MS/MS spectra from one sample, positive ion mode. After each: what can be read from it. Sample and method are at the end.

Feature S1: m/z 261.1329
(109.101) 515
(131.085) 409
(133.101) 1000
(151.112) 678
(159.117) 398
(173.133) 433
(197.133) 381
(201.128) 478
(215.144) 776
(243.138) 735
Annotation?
Ion formula probably C12H21O6+. tR 3.8 min.
Assigned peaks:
m/z 109.101 C8H13+ loss of C4H8O6
m/z 131.085 C10H11+ loss of C2H10O6
m/z 133.101 C10H13+ loss of C2H8O6
m/z 151.112 C10H15O+ loss of C2H6O5

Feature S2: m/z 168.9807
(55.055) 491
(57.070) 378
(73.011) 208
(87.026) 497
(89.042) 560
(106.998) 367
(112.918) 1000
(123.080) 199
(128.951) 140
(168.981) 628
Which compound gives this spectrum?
Ion formula probably C4H9OS3+. tR 4.0 min.
Assigned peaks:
m/z 55.055 C4H7+ loss of H2OS3
m/z 57.070 C4H9+ loss of OS3
m/z 73.011 C3H5S+ loss of CH4OS2
m/z 87.026 C4H7S+ loss of H2OS2
m/z 89.042 C4H9S+ loss of OS2
m/z 106.998 C3H7S2+ loss of CH2OS
m/z 112.918 HOS3+ loss of C4H8
m/z 128.951 CH5OS3+ loss of C3H4
m/z 168.981 C4H9OS3+ (precursor)

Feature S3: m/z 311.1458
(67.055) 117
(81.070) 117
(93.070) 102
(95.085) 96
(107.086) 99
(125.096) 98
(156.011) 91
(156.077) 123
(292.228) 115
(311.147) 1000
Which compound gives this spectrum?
Ion formula probably C14H24NaO6+. This ion alone may not settle the call. tR 3.8 min.
Assigned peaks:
m/z 67.055 C5H7+
m/z 81.070 C6H9+
m/z 93.070 C7H9+
m/z 95.085 C7H11+
m/z 107.086 C8H11+
m/z 125.096 C8H13O+ loss of C6H11NaO5
m/z 311.147 C14H24NaO6+ (precursor)

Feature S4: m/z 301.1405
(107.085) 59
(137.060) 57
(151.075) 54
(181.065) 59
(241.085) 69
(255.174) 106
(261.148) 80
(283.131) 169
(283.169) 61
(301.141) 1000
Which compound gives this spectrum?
Ion formula probably C16H22NaO4+. tR 3.7 min.
Assigned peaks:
m/z 107.085 C8H11+ loss of C8H11NaO4
m/z 137.060 C8H9O2+ loss of C8H13NaO2
m/z 151.075 C9H11O2+ loss of C7H11NaO2
m/z 181.065 C13H9O+ loss of C3H13NaO3
m/z 261.148 C16H21O3+ loss of HNaO
m/z 283.131 C16H20NaO3+ loss of H2O
m/z 301.141 C16H22NaO4+ (precursor)

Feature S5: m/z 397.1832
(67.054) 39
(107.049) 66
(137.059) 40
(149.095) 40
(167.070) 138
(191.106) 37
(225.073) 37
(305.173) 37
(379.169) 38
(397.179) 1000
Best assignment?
Tentative formulas, best first: C18H30NaO8+ (score 0.29, explains 76%). Small ions: 107.049 C7H7O+, 67.054 C5H7+. tR 4.1 min.

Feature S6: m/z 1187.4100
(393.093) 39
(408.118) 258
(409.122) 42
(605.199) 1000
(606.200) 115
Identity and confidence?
Ion formula probably C62H68NaO22+. This ion alone may not settle the call. Some main peaks are unassigned, so the spectrum may be mixed. tR 4.1 min.

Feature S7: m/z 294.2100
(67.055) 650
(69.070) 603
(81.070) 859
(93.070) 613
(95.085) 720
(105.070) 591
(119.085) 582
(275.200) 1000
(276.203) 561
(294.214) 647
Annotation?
Small ions: 93.070 C7H9+, 81.070 C6H9+, 69.070 C5H9+, 67.055 C5H7+. tR 4.1 min.

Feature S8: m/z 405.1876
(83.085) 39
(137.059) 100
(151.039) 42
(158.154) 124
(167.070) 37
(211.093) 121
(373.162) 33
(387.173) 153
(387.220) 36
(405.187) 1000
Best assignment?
Ion formula probably C20H30NaO7+. tR 4.0 min.
Assigned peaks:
m/z 83.085 C6H11+
m/z 137.059 C8H9O2+
m/z 151.039 C8H7O3+
m/z 167.070 C9H11O3+
m/z 211.093 C9H16NaO4+ loss of C11H14O3
m/z 373.162 C19H26NaO6+ loss of CH4O
m/z 405.187 C20H30NaO7+ (precursor)

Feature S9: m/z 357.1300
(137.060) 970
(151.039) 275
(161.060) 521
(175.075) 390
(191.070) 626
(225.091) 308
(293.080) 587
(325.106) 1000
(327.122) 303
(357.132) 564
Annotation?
Small ions: 137.060 C8H9O2+. tR 3.7 min.

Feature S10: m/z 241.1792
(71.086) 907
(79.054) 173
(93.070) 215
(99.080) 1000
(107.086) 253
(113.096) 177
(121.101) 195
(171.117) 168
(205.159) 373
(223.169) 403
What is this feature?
Tentatively the lipid FA 14:2;O (C14H24O3, [M+H]+). tR 4.0 min.
Assigned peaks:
m/z 71.086 C5H11+ loss of C9H14O3
m/z 79.054 C6H7+ loss of C8H18O3
m/z 93.070 C7H9+ loss of C7H16O3
m/z 99.080 C6H11O+ loss of C8H14O2
m/z 107.086 C8H11+ loss of C6H14O3
m/z 113.096 C7H13O+ loss of C7H12O2
m/z 121.101 C9H13+ loss of C5H12O3
m/z 171.117 C13H15+ loss of CH10O3
m/z 205.159 C14H21O+ loss of 2 H2O
m/z 223.169 C14H23O2+ loss of H2O

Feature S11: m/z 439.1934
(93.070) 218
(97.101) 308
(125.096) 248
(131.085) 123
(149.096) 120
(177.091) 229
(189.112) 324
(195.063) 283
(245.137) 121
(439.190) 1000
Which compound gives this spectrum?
Tentative formulas, best first: C20H32NaO9+ (score 0.23, explains 78%). Small ions: 149.096 C10H13O+, 131.085 C10H11+, 125.096 C8H13O+, 97.101 C7H13+, 93.070 C7H9+. tR 4.1 min.

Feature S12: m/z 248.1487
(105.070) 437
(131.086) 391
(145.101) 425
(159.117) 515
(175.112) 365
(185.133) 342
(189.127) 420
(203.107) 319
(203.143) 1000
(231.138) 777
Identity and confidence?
Ion formula probably C11H22NO5+. The call may need more than this one scan. tR 3.6 min.

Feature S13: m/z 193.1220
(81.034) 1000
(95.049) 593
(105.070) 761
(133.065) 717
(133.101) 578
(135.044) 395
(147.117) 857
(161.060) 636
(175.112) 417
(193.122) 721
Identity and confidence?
Tentatively Jasmonic acid, CCC=CCC1C(=O)CCC1CC(=O)O or a related isomer (C12H18O3, [M+H-H2O]+). tR 3.7 min.
Assigned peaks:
m/z 81.034 C5H5O+ loss of C7H12O
m/z 95.049 C6H7O+ loss of C6H10O
m/z 105.070 C8H9+ loss of C4H8O2
m/z 133.065 C9H9O+ loss of C3H8O
m/z 133.101 C10H13+ loss of C2H4O2
m/z 135.044 C8H7O2+ loss of C4H10
m/z 147.117 C11H15+ loss of CH2O2
m/z 175.112 C12H15O+ loss of H2O
m/z 193.122 C12H17O2+ (precursor)
Chance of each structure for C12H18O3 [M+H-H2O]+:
Jasmonic acid, CCC=CCC1C(=O)CCC1CC(=O)O 0.13
not listed 0.87

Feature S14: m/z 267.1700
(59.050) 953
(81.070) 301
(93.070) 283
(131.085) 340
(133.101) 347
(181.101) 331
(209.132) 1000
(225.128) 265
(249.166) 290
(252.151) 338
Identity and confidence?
Small ions: 133.101 C10H13+, 131.085 C10H11+, 93.070 C7H9+, 81.070 C6H9+, 59.050 C3H7O+. tR 4.1 min.

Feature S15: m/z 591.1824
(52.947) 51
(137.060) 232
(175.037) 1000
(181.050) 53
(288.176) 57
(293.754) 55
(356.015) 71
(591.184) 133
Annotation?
Small ions: 137.060 C8H9O2+. tR 3.7 min.

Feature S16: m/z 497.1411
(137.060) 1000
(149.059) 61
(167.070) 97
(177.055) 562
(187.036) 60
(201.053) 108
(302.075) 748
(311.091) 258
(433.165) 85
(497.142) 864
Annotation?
Ion formula probably C24H26NaO10+. This ion alone may not settle the call. tR 3.7 min.
Assigned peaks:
m/z 137.060 C8H9O2+
m/z 149.059 C9H9O2+
m/z 167.070 C9H11O3+
m/z 177.055 C10H9O3+
m/z 187.036 C9H8NaO3+
m/z 302.075 C14H15NaO6+•
m/z 311.091 C18H15O5+ loss of C6H11NaO5
m/z 497.142 C24H26NaO10+ (precursor)

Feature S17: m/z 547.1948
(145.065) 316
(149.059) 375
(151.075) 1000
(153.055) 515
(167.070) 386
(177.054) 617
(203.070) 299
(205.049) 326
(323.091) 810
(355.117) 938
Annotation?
Tentative formulas, best first: C31H31O9+ (score 0.77, explains 93%); C23H35N2O11S+ (score 0.16, explains 97%). The first would be C31H30O9 as [M+H]+. If C31H31O9+: fragment formulas: 355.117 C20H19O6+, 323.091 C19H15O5+, 205.049 C11H9O4+, 203.070 C12H11O3+, 177.054 C10H9O3+, 167.070 C9H11O3+, 153.055 C8H9O3+, 151.075 C9H11O2+, 149.059 C9H9O2+, 145.065 C10H9O+. tR 4.1 min.

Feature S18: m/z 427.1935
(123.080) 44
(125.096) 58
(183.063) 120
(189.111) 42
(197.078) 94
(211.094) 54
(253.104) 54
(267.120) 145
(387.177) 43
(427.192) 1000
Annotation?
Small ions: 125.096 C8H13O+, 123.080 C8H11O+. tR 4.1 min.

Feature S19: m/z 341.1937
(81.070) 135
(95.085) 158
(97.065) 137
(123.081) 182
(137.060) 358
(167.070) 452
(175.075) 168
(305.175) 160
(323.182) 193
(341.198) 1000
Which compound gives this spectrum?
Small ions: 137.060 C8H9O2+, 123.081 C8H11O+, 97.065 C6H9O+, 95.085 C7H11+, 81.070 C6H9+. tR 3.7 min.

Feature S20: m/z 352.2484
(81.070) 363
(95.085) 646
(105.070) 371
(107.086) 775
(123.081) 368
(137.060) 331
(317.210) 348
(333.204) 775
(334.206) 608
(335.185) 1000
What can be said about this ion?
Ion formula probably C20H34NO4+. tR 3.8 min.
Assigned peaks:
m/z 81.070 C6H9+
m/z 95.085 C7H11+
m/z 105.070 C8H9+
m/z 107.086 C8H11+
m/z 123.081 C8H11O+
m/z 137.060 C8H9O2+
m/z 317.210 C20H29O3+ loss of H2O + NH3

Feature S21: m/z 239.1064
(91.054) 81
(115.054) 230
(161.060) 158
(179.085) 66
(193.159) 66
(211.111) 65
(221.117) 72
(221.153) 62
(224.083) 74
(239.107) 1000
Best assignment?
Ion formula probably C16H15O2+. tR 3.7 min.
Assigned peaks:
m/z 91.054 C7H7+ loss of C9H8O2
m/z 115.054 C9H7+ loss of C7H8O2
m/z 161.060 C10H9O2+ loss of C6H6
m/z 179.085 C14H11+ loss of C2H4O2
m/z 211.111 C15H15O+ loss of CO
m/z 224.083 C15H12O2+•
m/z 239.107 C16H15O2+ (precursor)

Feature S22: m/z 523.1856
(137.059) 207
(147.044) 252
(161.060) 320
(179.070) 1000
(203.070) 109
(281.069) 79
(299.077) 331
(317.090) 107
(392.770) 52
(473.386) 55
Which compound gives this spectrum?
Ion formula probably C29H29O9+. The selected precursor is its M+2 isotope peak. tR 3.7 min.

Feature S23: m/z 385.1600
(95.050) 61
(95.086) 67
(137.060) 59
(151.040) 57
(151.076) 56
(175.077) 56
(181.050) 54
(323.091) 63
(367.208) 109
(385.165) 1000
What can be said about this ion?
Small ions: 151.076 C9H11O2+, 95.086 C7H11+, 95.050 C6H7O+. tR 3.7 min.

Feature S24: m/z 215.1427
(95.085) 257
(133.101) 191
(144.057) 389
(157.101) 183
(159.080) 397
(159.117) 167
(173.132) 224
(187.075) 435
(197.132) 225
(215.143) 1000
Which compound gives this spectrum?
Ion formula C15H19O+; adduct and structure open. tR 3.7 min.
Assigned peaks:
m/z 95.085 C7H11+ loss of C8H8O
m/z 133.101 C10H13+ loss of C5H6O
m/z 144.057 C10H8O+•
m/z 157.101 C12H13+ loss of C3H6O
m/z 159.080 C11H11O+ loss of C4H8
m/z 159.117 C12H15+ loss of C3H4O
m/z 173.132 C13H17+ loss of C2H2O
m/z 197.132 C15H17+ loss of H2O
m/z 215.143 C15H19O+ (precursor)

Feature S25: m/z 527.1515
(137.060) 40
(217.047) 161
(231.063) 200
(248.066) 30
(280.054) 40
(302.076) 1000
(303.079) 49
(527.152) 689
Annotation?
Ion C25H28NaO11+, likely [M+Na]+ of C25H28O11; structure open. tR 3.7 min.
Assigned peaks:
m/z 137.060 C8H9O2+
m/z 217.047 C10H10NaO4+
m/z 231.063 C11H12NaO4+
m/z 302.076 C14H15NaO6+•
m/z 527.152 C25H28NaO11+ (precursor)

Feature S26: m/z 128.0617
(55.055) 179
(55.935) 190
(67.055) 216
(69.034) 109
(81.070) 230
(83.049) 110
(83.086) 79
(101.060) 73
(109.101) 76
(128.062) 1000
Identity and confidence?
Small ions: 67.055 C5H7+. tR 3.5 min.

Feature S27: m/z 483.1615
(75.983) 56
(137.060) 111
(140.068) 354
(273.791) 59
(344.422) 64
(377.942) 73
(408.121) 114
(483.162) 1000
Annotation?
Ion formula C24H28NaO9+; adduct and structure open. This ion alone may not settle the call. tR 3.8 min.

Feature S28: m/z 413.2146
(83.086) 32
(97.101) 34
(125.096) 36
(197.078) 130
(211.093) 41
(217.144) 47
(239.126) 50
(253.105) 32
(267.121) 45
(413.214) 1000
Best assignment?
Ion C19H34NaO8+, likely [M+Na]+ of C19H34O8; structure open. tR 4.1 min.
Assigned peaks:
m/z 83.086 C6H11+
m/z 97.101 C7H13+
m/z 125.096 C8H13O+
m/z 197.078 C8H14NaO4+
m/z 211.093 C9H16NaO4+
m/z 217.144 C11H21O4+ loss of C8H13NaO4
m/z 239.126 C11H20NaO4+ loss of C8H14O4
m/z 253.105 C11H18NaO5+ loss of C8H16O3
m/z 267.121 C12H20NaO5+ loss of C7H14O3
m/z 413.214 C19H34NaO8+ (precursor)

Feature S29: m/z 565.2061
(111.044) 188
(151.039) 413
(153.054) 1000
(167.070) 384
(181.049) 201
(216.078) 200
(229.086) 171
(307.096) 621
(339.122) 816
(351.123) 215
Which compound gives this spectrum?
Ion formula probably C31H33O10+. tR 4.0 min.
Assigned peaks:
m/z 111.044 C6H7O2+
m/z 151.039 C8H7O3+
m/z 153.054 C8H9O3+
m/z 167.070 C9H11O3+
m/z 181.049 C9H9O4+
m/z 216.078 C13H12O3+•
m/z 229.086 C14H13O3+
m/z 307.096 C19H15O4+
m/z 339.122 C20H19O5+
m/z 351.123 C21H19O5+

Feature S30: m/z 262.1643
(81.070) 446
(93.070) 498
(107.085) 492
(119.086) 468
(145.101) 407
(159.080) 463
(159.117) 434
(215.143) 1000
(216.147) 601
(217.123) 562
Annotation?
Ion formula probably C12H24NO5+. This scan alone may not settle the call. tR 3.5 min.
Assigned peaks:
m/z 81.070 C6H9+ loss of C6H15NO5
m/z 93.070 C7H9+ loss of C5H15NO5
m/z 107.085 C8H11+ loss of C4H13NO5
m/z 119.086 C9H11+ loss of C3H13NO5
m/z 145.101 C11H13+ loss of CH11NO5
m/z 159.080 C11H11O+ loss of CH13NO4

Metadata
MS platform: Q Exactive
Preparation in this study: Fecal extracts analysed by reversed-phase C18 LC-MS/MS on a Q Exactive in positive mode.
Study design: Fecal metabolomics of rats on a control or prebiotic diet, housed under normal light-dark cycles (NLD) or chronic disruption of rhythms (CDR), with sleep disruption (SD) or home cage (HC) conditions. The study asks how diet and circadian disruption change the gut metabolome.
Run type: medium control
Dataset: ONR Primary - Rat - fecal
Repository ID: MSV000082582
